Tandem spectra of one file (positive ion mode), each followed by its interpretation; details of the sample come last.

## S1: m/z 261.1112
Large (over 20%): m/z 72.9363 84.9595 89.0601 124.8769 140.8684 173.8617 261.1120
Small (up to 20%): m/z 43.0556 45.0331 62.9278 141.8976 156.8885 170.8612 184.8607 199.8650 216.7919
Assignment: Small ions: 89.0601 C4H9O2+, 45.0331 C2H5O+. Possible markers: 89.0601 (polyethylene glycol unit).

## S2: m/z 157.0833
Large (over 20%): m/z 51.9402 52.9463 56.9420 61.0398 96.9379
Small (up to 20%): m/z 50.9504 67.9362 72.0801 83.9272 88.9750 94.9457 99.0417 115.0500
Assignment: Likely inorganic or metal-containing ion.

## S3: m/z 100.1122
Large (over 20%): m/z 44.0497 [C2H6N+ loss of C4H8] 55.0543 [C4H7+ loss of C2H7N] 58.0289 71.9297 72.0806 [C4H10N+ loss of C2H4] 72.9363 98.0578
Small (up to 20%): m/z 41.0153 41.0386 [C3H5+ loss of C3H9N] 45.0352 55.9348 56.0477 58.0636 58.9410 69.0335 70.0645 [C4H8N+ loss of C2H6] 71.0480 82.0650 83.0880 100.1112 [C6H14N+ precursor]
Assignment: Tentative composition C6H14N+. This spectrum alone may not be enough to confirm it.
Candidates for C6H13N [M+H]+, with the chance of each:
  CC1CCCCN1: 9%
  Cyclohexylamine, NC1CCCCC1: 5%
  other: 86%

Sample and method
Source: Homo sapiens
Acquired on: 6545 Q-TOF LC/MS
Study: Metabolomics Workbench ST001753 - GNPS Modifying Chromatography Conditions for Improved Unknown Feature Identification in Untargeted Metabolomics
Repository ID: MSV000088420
